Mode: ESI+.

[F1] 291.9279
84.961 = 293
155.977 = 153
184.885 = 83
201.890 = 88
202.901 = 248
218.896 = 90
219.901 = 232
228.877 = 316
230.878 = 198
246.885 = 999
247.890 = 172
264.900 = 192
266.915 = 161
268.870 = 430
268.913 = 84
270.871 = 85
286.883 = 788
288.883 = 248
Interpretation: Likely inorganic or metal-containing ion. Confidence 0.80. RT = 11.1 min

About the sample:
Source: Homo sapiens
Acquired on: Q Exactive
Preparation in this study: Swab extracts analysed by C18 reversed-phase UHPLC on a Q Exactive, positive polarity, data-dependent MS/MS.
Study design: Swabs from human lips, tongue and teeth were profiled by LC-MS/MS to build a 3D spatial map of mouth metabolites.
Method: C18 RP-UHPLC, Q Exactive, positive mode
Material: mouth swab
Data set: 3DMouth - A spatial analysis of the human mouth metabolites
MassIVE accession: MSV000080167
